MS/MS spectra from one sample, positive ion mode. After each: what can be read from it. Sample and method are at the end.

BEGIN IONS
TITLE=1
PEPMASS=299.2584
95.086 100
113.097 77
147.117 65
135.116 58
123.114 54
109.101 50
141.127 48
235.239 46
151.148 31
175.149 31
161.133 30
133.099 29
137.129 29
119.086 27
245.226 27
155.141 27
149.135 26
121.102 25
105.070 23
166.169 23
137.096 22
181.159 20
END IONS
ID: Precursor loses 3 H2O to 245.226. [M+H]+ of C18H34O3; best candidate, uncertain: 10-Oxooctadecanoic acid, CCCCCCCCC(=O)CCCCCCCCC(=O)O. This scan alone may not settle the call. Retention 10.6 min.
Structure candidates for C18H34O3 [M+H]+, most likely first: 10-Oxooctadecanoic acid, CCCCCCCCC(=O)CCCCCCCCC(=O)O: 0.57; FA 18:1+1O, CCCCCCCCC1OC1CCCCCCCC(=O)O: 0.03; other: 0.40

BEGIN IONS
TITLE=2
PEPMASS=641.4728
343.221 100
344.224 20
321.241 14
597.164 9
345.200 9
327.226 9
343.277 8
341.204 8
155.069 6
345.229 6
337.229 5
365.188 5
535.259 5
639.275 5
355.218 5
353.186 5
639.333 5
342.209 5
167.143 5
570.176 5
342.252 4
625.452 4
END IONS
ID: Tentative composition C38H66NaO6+. This scan alone may not settle the call. Retention 10.8 min.

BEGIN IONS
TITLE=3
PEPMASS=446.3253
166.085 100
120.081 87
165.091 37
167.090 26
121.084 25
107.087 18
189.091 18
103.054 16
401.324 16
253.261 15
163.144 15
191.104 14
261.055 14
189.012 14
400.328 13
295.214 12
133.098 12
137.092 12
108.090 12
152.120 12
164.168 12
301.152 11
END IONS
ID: Fragment formulas: 166.085 C9H12NO2+, 165.091 C10H13O2+, 120.081 C8H10N+. The ion is C27H44NO4+. Some main peaks are unassigned, so the spectrum may be mixed. Retention 10.9 min.

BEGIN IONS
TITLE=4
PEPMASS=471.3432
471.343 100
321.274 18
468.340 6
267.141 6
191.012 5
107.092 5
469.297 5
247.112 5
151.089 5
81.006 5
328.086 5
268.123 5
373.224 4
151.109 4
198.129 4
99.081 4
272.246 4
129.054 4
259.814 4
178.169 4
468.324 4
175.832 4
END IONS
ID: Tentative composition C30H47O4+. This scan alone may not settle the call. Retention 10.9 min.

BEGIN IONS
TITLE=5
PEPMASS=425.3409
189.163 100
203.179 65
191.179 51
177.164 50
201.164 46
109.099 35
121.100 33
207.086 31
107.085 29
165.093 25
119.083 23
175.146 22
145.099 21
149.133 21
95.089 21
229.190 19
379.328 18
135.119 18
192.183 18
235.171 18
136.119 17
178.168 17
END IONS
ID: Tentative composition C29H45O2+. This ion alone may not settle the call. Retention 11.0 min.

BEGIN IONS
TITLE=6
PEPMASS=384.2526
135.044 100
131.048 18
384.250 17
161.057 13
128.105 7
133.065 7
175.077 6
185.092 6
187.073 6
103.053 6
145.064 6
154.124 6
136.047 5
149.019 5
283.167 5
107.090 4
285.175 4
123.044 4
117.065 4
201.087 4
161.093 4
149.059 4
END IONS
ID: The ion is C24H34NO3+. This scan alone may not settle the call. Retention 11.0 min.

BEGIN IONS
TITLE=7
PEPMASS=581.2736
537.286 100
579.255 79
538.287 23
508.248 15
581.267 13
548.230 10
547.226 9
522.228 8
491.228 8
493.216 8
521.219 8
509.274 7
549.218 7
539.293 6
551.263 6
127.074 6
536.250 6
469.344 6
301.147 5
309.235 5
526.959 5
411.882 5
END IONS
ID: Precursor loses CO2 to 537.286. C34H37N4O5+; most likely C34H36N4O5 as [M+H]+. No structure assigned. Likely class: Tetrapyrroles and derivatives. This scan alone may not settle the call. Retention 11.0 min.
Structure candidates for C34H36N4O5 [M+H]+, most likely first: C=Cc1c2[nH]c(c1C)C=C1NC(=C3c4[nH]c(c(C)c4C(=O)C3C(=O)O)C=c3[nH]c(c(C)c3CC)=C2)C(CCC(=O)O)C1C: 0.36; C=Cc1c(C)c2cc3nc(c(CC(=O)O)c4[nH]c(cc5nc(cc1[nH]2)C(C)=C5CC)c(C)c4C(=O)O)C(CCC=O)C3C: 0.07; CCC1=C(C)c2cc3nc(cc4[nH]c(c5c6[nH]c(cc1n2)c(C)c6C(=O)OC5=O)C(CCC(=O)O)C4C)C(C)=C3C(C)C: 0.06; other: 0.51

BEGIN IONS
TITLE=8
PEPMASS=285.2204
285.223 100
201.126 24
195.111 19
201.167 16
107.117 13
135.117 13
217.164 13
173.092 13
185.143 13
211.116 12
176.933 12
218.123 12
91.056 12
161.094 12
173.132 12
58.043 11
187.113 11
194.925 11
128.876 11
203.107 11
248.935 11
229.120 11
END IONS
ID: Peaks explained: 201.126 C14H17O+, 135.117 C10H15+. Tentative composition C20H29O+. Some main peaks are unassigned, so the spectrum may be mixed. Retention 11.1 min.

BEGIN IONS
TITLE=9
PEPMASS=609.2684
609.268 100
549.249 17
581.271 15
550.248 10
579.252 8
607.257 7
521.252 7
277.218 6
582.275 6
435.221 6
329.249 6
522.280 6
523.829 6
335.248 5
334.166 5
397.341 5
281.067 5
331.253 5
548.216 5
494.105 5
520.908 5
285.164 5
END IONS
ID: Precursor loses CO to 581.271, C2H4O2 to 549.249. Main product ions: 581.271 C32H38N4NaO5+, 329.249 C22H33O2+, 277.218 C18H29O2+. Tentative composition C33H38N4NaO6+. Retention 11.4 min.

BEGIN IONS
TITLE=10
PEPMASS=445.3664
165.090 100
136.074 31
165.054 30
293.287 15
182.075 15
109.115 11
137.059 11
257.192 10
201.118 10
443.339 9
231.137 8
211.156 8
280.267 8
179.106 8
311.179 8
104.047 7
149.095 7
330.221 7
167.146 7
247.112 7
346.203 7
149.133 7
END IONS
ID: Main product ions: 165.090 C10H13O2+, 165.054 C9H9O3+, 137.059 C8H9O2+. Tentative composition C29H49O3+. Retention 11.5 min.

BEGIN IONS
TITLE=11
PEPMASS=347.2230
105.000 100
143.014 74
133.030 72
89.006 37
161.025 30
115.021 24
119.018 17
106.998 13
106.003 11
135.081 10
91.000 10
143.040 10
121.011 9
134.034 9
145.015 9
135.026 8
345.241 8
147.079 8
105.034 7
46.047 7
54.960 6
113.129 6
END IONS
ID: Low-mass fragments fit 135.081 C9H11O+. Retention 11.5 min.

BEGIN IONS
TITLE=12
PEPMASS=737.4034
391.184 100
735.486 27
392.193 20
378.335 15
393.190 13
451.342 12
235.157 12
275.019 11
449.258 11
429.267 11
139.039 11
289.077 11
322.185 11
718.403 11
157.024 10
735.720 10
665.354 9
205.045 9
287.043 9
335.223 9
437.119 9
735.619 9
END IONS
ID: Low-mass fragments fit 139.039 C7H7O3+. Retention 11.6 min.

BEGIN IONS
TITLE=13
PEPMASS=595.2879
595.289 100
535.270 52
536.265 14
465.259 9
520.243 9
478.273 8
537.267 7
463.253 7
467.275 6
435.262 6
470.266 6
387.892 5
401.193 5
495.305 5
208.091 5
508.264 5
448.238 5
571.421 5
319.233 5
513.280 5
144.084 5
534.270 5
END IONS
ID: Tentative composition C32H44NaO9+. Retention 11.6 min.

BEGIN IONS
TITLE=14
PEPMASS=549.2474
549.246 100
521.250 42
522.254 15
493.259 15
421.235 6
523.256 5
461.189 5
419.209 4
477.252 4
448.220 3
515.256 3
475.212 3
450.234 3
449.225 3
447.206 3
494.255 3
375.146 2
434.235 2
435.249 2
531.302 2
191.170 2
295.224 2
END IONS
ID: Precursor loses CO to 521.250. Tentative composition C33H33N4O4+. Retention 11.6 min.

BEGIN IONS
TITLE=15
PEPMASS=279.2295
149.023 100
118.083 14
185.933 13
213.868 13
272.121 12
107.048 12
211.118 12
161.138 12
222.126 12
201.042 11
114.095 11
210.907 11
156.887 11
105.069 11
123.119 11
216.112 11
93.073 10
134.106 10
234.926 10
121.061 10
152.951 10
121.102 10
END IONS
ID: Tentative composition C18H31O2+. This scan alone may not settle the call. Some main peaks are unassigned, so the spectrum may be mixed. Retention 11.8 min.

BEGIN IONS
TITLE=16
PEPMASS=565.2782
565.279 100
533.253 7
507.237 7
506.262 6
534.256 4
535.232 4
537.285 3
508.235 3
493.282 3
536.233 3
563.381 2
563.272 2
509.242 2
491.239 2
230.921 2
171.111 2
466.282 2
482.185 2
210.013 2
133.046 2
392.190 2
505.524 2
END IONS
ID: Precursor loses CO to 537.285, CH4O to 533.253. Retention 11.9 min.

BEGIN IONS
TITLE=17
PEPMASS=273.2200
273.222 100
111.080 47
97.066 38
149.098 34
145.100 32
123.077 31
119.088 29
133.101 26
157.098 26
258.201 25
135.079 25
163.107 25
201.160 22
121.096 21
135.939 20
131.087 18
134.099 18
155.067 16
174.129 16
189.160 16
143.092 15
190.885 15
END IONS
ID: Peaks explained: 111.080 C7H11O+, 97.066 C6H9O+. Tentative composition C19H29O+. Some main peaks are unassigned, so the spectrum may be mixed. Retention 11.9 min.

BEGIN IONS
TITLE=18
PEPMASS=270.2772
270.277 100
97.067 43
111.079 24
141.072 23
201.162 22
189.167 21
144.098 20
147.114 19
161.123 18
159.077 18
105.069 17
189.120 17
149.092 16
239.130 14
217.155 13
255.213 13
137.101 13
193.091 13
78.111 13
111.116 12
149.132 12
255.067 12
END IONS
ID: Low-mass fragments fit 111.116 C8H15+. Retention 11.9 min.

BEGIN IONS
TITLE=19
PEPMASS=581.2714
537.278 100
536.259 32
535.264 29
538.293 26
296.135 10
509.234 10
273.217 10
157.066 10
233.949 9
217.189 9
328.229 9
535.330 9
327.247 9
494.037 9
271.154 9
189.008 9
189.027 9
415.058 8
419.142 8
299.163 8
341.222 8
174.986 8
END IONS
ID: Precursor loses CH2O2 to 535.264. Fragment formulas: 537.278 C30H42NaO7+, 535.264 C30H40NaO7+. Tentative composition C31H42NaO9+. Retention 11.9 min.

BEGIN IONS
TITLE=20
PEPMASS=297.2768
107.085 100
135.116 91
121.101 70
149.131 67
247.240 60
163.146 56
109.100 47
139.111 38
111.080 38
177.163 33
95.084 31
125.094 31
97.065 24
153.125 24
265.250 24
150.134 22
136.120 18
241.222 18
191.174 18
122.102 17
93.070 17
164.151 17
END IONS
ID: Precursor loses CH4O to 265.250. The ion is C19H37O2+. This scan alone may not settle the call. Retention 12.0 min.

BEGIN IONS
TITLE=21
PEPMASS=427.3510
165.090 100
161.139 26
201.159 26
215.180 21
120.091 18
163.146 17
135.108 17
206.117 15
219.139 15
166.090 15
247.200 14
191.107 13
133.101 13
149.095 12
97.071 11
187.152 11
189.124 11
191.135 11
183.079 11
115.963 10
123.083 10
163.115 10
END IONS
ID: Low-mass fragments fit 161.139 C6H17N4O+, 133.101 C10H13+. Formula candidates: C24H47N2O4+ (58% of fragment height). Retention 12.2 min.

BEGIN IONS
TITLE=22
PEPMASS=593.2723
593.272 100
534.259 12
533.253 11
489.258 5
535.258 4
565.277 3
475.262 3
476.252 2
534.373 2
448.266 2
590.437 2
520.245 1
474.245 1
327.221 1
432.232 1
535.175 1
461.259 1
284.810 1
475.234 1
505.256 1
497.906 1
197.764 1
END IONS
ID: Precursor loses CO to 565.277, C2H4O2 to 533.253. Fragment formulas: 565.277 C31H42NaO8+, 489.258 C29H38NaO5+, 475.234 C26H35O8+. Tentative composition C32H42NaO9+. Retention 12.2 min.

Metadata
Organisms in the study include: Homo sapiens, Rattus norvegicus
Acquired on: maXis
Preparation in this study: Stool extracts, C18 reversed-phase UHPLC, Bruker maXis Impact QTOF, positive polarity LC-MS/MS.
Material: stool
Method: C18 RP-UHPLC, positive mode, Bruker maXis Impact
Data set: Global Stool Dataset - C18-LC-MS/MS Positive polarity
Keywords: Stool
